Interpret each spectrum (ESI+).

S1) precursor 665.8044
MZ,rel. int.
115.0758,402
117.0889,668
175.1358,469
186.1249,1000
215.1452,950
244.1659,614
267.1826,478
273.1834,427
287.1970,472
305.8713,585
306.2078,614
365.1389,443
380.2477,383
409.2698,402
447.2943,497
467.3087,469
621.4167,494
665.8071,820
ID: Reads as inorganic or metal-containing ion. This scan alone may not settle the call. (p = 0.78). Retention time: 596 s.

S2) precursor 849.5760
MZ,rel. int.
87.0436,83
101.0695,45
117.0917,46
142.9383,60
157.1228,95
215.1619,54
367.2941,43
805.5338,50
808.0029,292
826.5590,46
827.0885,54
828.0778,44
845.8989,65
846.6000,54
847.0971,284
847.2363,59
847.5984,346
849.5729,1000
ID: Fragments with one fitting formula: 157.1228 C9H17O2+, 117.0917 C6H13O2+, 87.0436 C4H7O2+. Formula: undetermined. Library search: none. Retention time: 587 s.

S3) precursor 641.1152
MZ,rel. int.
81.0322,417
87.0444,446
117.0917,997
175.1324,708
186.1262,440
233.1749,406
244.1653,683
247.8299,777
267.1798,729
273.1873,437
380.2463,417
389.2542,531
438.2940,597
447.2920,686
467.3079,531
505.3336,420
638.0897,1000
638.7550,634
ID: Ion formula probably C30H25O16+. This scan alone may not settle the call. Much of the strong signal is not assigned to this ion. Retention time: 584 s.

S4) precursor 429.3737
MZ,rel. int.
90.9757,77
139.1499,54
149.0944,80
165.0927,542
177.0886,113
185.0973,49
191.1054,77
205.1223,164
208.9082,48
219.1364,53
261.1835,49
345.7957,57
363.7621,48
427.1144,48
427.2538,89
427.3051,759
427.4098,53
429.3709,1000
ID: Ion formula probably C29H49O2+. Retention time: 580 s.

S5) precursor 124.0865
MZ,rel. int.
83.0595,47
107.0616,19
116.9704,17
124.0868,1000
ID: Composition C6H10N3+; not identified further. Class: Diazines. This scan alone may not settle the call. (p = 0.98). Retention time: 595 s.
Peaks: 83.0595 = C4H7N2+ (C2H3N lost) | 124.0868 = C6H10N3+ (precursor)

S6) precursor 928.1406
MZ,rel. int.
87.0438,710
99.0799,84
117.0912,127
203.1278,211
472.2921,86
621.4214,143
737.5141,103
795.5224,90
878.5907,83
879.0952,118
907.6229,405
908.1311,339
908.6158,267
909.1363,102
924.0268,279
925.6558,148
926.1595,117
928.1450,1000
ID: Precursor loses HF to 908.1311. Fragments with one fitting formula: 117.0912 C6H13O2+, 87.0438 C4H7O2+. Formula: undetermined. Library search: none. Retention time: 580 s.

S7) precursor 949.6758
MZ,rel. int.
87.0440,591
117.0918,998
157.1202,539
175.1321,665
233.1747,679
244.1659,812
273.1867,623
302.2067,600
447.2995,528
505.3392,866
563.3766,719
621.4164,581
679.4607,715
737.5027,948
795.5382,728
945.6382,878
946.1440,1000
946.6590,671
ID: Fragments with one fitting formula: 117.0918 C6H13O2+, 87.0440 C4H7O2+. Formula: undetermined. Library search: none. Retention time: 587 s.

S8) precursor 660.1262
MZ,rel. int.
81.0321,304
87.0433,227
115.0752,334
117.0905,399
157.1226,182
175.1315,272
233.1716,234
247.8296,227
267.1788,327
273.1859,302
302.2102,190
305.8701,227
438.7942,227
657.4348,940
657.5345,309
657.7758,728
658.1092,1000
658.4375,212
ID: Fragments with one fitting formula: 157.1226 C9H17O2+, 87.0433 C4H7O2+. Formula: undetermined. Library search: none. Retention time: 596 s.

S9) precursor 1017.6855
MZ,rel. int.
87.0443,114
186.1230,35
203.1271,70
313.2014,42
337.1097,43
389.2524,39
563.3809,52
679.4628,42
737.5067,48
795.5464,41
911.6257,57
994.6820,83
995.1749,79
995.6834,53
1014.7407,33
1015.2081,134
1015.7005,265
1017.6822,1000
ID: Fragments with one fitting formula: 87.0443 C4H7O2+. Formula: undetermined. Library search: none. Retention time: 613 s.

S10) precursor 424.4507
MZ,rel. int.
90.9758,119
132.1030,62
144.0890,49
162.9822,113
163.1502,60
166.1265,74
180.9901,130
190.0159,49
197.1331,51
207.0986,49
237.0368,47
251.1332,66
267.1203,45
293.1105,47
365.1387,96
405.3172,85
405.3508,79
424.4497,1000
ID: Ion formula probably C28H58NO+. This scan alone may not settle the call. Retention time: 596 s.

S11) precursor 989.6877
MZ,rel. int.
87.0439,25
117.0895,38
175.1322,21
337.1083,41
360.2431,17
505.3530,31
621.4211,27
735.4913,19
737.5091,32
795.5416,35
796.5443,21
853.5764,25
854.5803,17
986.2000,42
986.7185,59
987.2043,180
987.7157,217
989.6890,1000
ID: Fragments with one fitting formula: 87.0439 C4H7O2+. Formula: undetermined. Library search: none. Retention time: 595 s.

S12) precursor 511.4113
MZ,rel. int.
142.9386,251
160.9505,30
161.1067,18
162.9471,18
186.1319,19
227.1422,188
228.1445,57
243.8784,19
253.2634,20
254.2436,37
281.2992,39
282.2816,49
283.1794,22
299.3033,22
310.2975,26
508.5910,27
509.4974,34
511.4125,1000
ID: Fragments with one fitting formula: 161.1067 C10H13N2+. Formula: undetermined. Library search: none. Retention time: 584 s.

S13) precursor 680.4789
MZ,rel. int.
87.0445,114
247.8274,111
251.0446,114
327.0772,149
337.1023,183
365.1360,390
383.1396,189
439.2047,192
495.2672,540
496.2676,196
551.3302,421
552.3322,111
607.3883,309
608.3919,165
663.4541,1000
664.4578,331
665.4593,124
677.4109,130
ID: [M+NH4]+ of C42H63O4P, probably Tris(2,4-di-tert-butylphenyl)phosphate, CC(C)(C)c1ccc(OP(=O)(Oc2ccc(C(C)(C)C)cc2C(C)(C)C)Oc2ccc(C(C)(C)C)cc2C(C)(C)C)c(C(C)(C)C)c1. Class: Organic phosphoric acids and derivatives. (p = 0.77). Retention time: 616 s.
Peaks: 327.0772 = C18H16O4P+ | 383.1396 = C22H24O4P+ | 439.2047 = C26H32O4P+ | 495.2672 = C30H40O4P+ | 551.3302 = C34H48O4P+ | 607.3883 = C38H56O4P+ (C4H11N lost) | 663.4541 = C42H64O4P+ (NH3 lost)
Possible structures for C42H63O4P [M+NH4]+ (probability): 0.77 Tris(2,4-di-tert-butylphenyl)phosphate, CC(C)(C)c1ccc(OP(=O)(Oc2ccc(C(C)(C)C)cc2C(C)(C)C)Oc2ccc(C(C)(C)C)cc2C(C)(C)C)c(C(C)(C)C)c1 | 0.23 something else

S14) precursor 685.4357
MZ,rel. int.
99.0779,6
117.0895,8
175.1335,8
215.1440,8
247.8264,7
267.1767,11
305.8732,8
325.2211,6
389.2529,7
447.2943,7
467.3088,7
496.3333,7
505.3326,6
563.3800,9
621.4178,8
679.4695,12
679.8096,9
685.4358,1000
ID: Ion formula probably C42H63NaO4P+. This ion alone may not settle the call. Retention time: 616 s.

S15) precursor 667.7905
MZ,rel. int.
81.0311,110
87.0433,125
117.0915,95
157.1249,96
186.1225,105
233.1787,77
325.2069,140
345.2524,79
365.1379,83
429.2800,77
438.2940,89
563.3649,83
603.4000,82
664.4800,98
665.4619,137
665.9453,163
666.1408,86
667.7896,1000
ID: Reads as inorganic or metal-containing ion. This scan alone may not settle the call. (p = 0.76). Retention time: 592 s.

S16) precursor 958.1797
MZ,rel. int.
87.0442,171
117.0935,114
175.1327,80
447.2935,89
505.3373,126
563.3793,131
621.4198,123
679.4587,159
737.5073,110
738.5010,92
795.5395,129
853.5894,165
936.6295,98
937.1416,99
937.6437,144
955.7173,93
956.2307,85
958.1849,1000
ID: Fragments with one fitting formula: 87.0442 C4H7O2+. Formula: undetermined. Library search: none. Retention time: 590 s.

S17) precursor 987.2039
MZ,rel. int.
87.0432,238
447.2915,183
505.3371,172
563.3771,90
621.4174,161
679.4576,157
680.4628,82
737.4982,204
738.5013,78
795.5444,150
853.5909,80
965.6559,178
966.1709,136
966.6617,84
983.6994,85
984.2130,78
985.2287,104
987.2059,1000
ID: Fragments with one fitting formula: 87.0432 C4H7O2+. Formula: undetermined. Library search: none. Retention time: 602 s.

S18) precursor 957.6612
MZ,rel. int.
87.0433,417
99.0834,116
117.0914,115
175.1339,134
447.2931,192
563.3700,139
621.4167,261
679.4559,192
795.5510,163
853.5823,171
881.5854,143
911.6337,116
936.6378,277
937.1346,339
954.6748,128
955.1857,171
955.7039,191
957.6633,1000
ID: Fragments with one fitting formula: 117.0914 C6H13O2+, 87.0433 C4H7O2+. Formula: undetermined. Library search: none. Retention time: 593 s.

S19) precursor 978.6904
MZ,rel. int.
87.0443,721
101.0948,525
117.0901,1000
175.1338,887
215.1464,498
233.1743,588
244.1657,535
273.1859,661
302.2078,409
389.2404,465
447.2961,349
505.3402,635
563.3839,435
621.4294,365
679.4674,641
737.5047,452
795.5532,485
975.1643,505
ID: Fragments with one fitting formula: 87.0443 C4H7O2+. Formula: undetermined. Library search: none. Retention time: 602 s.

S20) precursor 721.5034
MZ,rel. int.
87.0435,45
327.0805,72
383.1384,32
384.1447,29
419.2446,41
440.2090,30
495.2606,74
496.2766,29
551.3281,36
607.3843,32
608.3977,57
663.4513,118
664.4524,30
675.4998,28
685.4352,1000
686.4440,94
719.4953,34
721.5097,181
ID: Ion formula probably C44H70N2O4P+. This ion alone may not settle the call. Much of the strong signal is not assigned to this ion. Retention time: 615 s.

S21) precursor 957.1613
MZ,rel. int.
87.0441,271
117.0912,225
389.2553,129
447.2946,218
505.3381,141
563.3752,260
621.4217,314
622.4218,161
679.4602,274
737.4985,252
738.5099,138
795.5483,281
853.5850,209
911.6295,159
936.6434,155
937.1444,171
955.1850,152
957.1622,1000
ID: Fragments with one fitting formula: 117.0912 C6H13O2+, 87.0441 C4H7O2+. Formula: undetermined. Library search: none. Retention time: 589 s.

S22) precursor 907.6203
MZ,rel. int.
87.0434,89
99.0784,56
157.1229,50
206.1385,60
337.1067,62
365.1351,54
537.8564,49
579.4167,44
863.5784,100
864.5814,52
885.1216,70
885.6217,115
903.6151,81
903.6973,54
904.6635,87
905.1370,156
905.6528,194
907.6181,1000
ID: Fragments with one fitting formula: 157.1229 C9H17O2+, 87.0434 C4H7O2+. Formula: undetermined. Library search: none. Retention time: 612 s.

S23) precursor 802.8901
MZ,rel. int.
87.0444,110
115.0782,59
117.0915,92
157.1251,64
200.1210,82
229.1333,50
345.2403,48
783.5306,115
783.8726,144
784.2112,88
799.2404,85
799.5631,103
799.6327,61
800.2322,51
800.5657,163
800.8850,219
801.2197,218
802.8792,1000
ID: Fragments with one fitting formula: 117.0915 C6H13O2+, 87.0444 C4H7O2+. Formula: undetermined. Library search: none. Retention time: 605 s.

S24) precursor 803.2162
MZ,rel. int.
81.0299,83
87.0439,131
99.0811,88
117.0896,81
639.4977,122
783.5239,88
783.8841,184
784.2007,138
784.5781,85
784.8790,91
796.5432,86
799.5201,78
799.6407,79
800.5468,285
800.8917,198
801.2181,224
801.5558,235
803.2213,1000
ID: Fragments with one fitting formula: 99.0811 C6H11O+, 87.0439 C4H7O2+. Formula: undetermined. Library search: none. Retention time: 606 s.

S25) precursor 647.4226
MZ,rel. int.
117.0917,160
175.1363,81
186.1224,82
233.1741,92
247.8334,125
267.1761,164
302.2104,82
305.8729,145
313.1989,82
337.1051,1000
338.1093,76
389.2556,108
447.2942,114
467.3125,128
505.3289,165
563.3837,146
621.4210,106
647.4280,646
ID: Fragments with one fitting formula: 117.0917 C6H13O2+. Formula: undetermined. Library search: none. Retention time: 592 s.

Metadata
Organism: Homo sapiens
Mass spectrometer: maXis
Preparation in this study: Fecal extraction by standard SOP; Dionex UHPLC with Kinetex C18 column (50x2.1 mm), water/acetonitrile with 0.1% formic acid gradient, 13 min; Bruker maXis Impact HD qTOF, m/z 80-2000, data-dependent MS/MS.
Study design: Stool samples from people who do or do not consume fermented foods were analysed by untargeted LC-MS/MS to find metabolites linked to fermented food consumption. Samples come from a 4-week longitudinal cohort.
Material: feces
Project: Danone fermentation study
Tags: fecal, fermentation, fermented foods
